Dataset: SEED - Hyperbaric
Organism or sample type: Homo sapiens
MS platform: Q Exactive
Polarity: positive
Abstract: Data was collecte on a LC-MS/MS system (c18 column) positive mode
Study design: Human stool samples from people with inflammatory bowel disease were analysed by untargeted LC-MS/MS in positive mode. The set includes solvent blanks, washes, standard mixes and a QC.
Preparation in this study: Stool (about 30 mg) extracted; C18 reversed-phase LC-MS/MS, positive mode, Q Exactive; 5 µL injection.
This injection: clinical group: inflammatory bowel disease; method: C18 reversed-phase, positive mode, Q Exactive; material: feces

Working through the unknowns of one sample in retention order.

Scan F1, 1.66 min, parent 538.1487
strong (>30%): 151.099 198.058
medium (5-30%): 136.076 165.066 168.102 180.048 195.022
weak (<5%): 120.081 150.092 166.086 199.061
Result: Tentative composition C23H28N3O10S+.
Peak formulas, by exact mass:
198.058 C9H12NO2S+
180.048 C9H10NOS+
168.102 C9H14NO2+
165.066 C8H9N2O2+
151.099 C9H13NO+•
136.076 C8H10NO+

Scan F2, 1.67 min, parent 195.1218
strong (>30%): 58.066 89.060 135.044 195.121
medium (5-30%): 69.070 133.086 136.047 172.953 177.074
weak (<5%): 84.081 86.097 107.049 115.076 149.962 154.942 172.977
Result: Tentative composition C11H16NO2+. What was isolated is the M+1 isotope of that ion.

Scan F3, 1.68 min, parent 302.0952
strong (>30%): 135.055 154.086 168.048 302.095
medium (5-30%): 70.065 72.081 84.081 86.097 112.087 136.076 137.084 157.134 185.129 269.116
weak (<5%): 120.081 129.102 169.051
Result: [M+H]+ of C15H15N3O2S; best candidate, uncertain: Cc1c[nH]c(CSc2nc3ccc(O)cc3[nH]2)c(C)c1=O. Likely class: Benzimidazoles.
Peak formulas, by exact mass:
302.095 C15H16N3O2S+ precursor
269.116 C15H15N3O2+•
168.048 C8H10NOS+
154.086 C8H12NO2+
137.084 C8H11NO+•
136.076 C8H10NO+
135.055 C7H7N2O+
120.081 C8H10N+
112.087 C5H10N3+
84.081 C5H10N+
72.081 C4H10N+
70.065 C4H8N+
Candidates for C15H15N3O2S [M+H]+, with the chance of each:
Cc1c[nH]c(CSc2nc3ccc(O)cc3[nH]2)c(C)c1=O 0.55
COc1ccnc(CSc2nc3c(O)cccc3[nH]2)c1C (in silico) 0.04
none of these 0.41

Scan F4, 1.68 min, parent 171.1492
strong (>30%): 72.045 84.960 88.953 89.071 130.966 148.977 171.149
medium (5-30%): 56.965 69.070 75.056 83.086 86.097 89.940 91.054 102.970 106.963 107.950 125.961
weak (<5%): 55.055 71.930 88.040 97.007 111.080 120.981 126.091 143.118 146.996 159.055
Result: Tentative composition C9H19N2O+. Much of the strong signal is not assigned to this ion.

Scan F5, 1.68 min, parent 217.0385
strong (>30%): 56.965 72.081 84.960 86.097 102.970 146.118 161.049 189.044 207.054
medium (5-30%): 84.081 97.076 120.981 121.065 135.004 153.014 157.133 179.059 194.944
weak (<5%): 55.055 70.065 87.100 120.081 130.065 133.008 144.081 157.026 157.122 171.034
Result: Losses from the precursor: CO to 189.044. Fragments with one fitting formula: 97.076 C5H9N2+, 84.081 C5H10N+. Possible markers: 84.081 (lysine or pipecolate immonium). Formula: undetermined. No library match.

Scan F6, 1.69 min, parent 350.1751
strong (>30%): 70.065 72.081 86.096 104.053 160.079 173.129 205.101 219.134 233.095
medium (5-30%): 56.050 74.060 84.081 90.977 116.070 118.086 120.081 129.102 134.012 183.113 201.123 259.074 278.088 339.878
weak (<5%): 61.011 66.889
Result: Tentatively Met-Thr-Val, CSCCC(N)C(=O)NC(C(=O)NC(C(=O)O)C(C)C)C(C)O or a related isomer (C14H27N3O5S, [M+H]+).
Peak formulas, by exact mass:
233.095 C9H17N2O3S+
219.134 C9H19N2O4+
205.101 C8H17N2O2S+
201.123 C9H17N2O3+
183.113 C9H15N2O2+
173.129 C8H17N2O2+
160.079 C7H14NOS+
129.102 C6H13N2O+
120.081 C8H10N+
118.086 C5H12NO2+
116.070 C5H10NO2+
104.053 C4H10NS+
86.096 C5H12N+
84.081 C5H10N+
74.060 C3H8NO+
72.081 C4H10N+
70.065 C4H8N+
61.011 C2H5S+
56.050 C3H6N+
Candidates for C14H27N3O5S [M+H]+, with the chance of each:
Met-Thr-Val, CSCCC(N)C(=O)NC(C(=O)NC(C(=O)O)C(C)C)C(C)O 0.60
none of these 0.40

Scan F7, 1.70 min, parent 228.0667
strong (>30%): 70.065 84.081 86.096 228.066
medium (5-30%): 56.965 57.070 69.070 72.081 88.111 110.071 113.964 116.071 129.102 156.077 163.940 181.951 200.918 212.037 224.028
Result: [M+Na]+ of C8H15NO3S, probably N-propanoyl-methionine, CCC(=O)NC(CCSC)C(=O)O. Likely class: Carboxylic acids and derivatives. This ion alone may not settle the call.
Peak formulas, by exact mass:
228.066 C8H15NNaO3S+ precursor
116.071 C5H10NO2+
86.096 C5H12N+
84.081 C5H10N+
72.081 C4H10N+
70.065 C4H8N+
69.070 C5H9+
57.070 C4H9+

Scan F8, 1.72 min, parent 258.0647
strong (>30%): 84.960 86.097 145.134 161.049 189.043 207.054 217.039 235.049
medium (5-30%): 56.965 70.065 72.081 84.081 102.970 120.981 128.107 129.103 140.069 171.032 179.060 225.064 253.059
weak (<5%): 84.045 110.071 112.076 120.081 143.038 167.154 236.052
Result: Likely calcium adduct ion: CaC9H16NO5+.

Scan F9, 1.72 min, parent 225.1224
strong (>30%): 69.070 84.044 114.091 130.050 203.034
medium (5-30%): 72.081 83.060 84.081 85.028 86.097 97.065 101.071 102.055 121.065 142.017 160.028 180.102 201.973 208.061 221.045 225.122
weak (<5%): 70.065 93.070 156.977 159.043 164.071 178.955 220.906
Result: Tentative composition C11H17N2O3+. A better scan would help confirm this.
Peak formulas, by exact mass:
225.122 C11H17N2O3+ precursor
180.102 C10H14NO2+ (CH3NO lost)
164.071 C9H10NO2+ (C2H7NO lost)
130.050 C5H8NO3+ (C6H9N lost)
121.065 C8H9O+
114.091 C6H12NO+
102.055 C4H8NO2+
101.071 C4H9N2O+
97.065 C6H9O+
93.070 C7H9+
86.097 C5H12N+
85.028 C4H5O2+
84.081 C5H10N+
84.044 C4H6NO+
83.060 C4H7N2+
72.081 C4H10N+
70.065 C4H8N+
69.070 C5H9+

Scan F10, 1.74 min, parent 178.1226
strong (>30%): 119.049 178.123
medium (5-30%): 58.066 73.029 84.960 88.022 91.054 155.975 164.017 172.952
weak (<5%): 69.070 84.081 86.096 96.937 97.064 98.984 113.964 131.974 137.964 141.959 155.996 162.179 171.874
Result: C11H16NO+; most likely C11H15NO as [M+H]+. No structure assigned.

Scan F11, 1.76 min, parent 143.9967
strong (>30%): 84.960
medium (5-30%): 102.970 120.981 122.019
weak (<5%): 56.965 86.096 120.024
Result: Reads as inorganic or metal-containing ion.

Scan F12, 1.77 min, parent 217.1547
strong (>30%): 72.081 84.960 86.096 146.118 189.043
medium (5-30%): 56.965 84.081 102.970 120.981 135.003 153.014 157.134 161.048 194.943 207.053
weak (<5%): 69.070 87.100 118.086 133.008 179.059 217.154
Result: C10H21N2O3+; most likely C10H20N2O3 as [M+H]+. No structure assigned. Likely class: Carboxylic acids and derivatives. A better scan would help confirm this.
Peak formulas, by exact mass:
217.154 C10H21N2O3+ precursor
157.134 C8H17N2O+ (C2H4O2 lost)
146.118 C7H16NO2+ (C3H5NO lost)
86.096 C5H12N+
84.081 C5H10N+
72.081 C4H10N+
Candidates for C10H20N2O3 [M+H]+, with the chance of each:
Valylvaline, CC(C)C(N)C(=O)NC(C(=O)O)C(C)C 0.16
none of these 0.84

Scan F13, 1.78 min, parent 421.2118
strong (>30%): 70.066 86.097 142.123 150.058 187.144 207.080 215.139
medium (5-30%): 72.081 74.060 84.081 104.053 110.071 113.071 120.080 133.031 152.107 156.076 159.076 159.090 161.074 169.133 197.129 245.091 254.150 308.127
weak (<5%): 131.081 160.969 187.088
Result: Tentative composition C17H33N4O6S+.
Peak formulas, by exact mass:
308.127 C11H22N3O5S+
254.150 C12H20N3O3+
245.091 C5H17N4O5S+
215.139 C10H19N2O3+
197.129 C10H17N2O2+
187.144 C9H19N2O2+
169.133 C9H17N2O+
161.074 C6H13N2OS+
159.076 C6H11N2O3+
156.076 C6H10N3O2+
152.107 C9H14NO+
150.058 C5H12NO2S+
142.123 C8H16NO+
133.031 C5H9O2S+
131.081 C5H11N2O2+
120.080 C8H10N+
113.071 C5H9N2O+
110.071 C5H8N3+
104.053 C4H10NS+
86.097 C5H12N+
84.081 C5H10N+
74.060 C3H8NO+
72.081 C4H10N+
70.066 C4H8N+

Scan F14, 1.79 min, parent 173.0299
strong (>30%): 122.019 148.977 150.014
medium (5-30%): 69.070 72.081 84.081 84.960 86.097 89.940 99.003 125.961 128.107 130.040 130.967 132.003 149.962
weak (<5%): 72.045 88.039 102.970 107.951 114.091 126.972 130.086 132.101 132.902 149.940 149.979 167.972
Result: Reads as inorganic or metal-containing ion. A better scan would help confirm this.

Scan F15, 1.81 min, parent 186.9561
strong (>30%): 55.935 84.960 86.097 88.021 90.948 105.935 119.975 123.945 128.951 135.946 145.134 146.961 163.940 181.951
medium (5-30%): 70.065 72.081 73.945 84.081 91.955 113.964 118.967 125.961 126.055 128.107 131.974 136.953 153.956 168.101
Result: Reads as inorganic or metal-containing ion.

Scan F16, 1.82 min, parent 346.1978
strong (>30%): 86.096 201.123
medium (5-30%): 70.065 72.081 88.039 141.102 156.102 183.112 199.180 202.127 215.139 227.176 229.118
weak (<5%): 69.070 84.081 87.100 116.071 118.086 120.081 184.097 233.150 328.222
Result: Tentatively Asp-Leu-Val, CC(C)CC(NC(=O)C(N)CC(=O)O)C(=O)NC(C(=O)O)C(C)C or a related isomer (C15H27N3O6, [M+H]+).
Peak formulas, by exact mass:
229.118 C10H17N2O4+
227.176 C12H23N2O2+
215.139 C10H19N2O3+
201.123 C9H17N2O3+
199.180 C11H23N2O+
183.112 C9H15N2O2+
156.102 C8H14NO2+
141.102 C7H13N2O+
118.086 C5H12NO2+
88.039 C3H6NO2+
86.096 C5H12N+
72.081 C4H10N+
70.065 C4H8N+
Candidates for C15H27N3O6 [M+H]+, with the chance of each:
Asp-Leu-Val, CC(C)CC(NC(=O)C(N)CC(=O)O)C(=O)NC(C(=O)O)C(C)C 0.08
Asp-Ile-Val, CCC(C)C(NC(=O)C(N)CC(=O)O)C(=O)NC(C(=O)O)C(C)C 0.07
none of these 0.85

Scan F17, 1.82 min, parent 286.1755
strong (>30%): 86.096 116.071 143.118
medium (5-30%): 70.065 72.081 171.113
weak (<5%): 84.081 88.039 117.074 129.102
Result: Tentatively Ala-Val-Pro, CC(N)C(=O)NC(C(=O)N1CCCC1C(=O)O)C(C)C or a related isomer (C13H23N3O4, [M+H]+). Likely class: Carboxylic acids and derivatives.
Peak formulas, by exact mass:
171.113 C8H15N2O2+
143.118 C7H15N2O+
116.071 C5H10NO2+
86.096 C5H12N+
84.081 C5H10N+
72.081 C4H10N+
70.065 C4H8N+
Candidates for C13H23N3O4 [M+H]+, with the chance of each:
Ala-Val-Pro, CC(N)C(=O)NC(C(=O)N1CCCC1C(=O)O)C(C)C 0.51
Val-Ala-Pro, CC(NC(=O)C(N)C(C)C)C(=O)N1CCCC1C(=O)O 0.04
CC(C)CC(N)C(=O)NCC(=O)N1CCCC1C(=O)O 0.04
none of these 0.41

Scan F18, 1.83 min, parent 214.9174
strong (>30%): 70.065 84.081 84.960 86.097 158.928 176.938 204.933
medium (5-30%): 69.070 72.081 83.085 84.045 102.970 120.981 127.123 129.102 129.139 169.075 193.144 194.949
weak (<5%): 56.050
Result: Reads as inorganic or metal-containing ion.

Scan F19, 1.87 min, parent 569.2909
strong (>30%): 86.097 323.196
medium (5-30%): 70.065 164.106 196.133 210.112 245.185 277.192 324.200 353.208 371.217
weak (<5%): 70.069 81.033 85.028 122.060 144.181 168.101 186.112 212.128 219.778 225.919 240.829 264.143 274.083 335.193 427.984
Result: Losses from the precursor: C12H20O10 to 245.185. Fragments with one fitting formula: 86.097 C5H12N+, 70.065 C4H8N+. Possible markers: 86.097 (leucine or isoleucine immonium). Formula: undetermined. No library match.
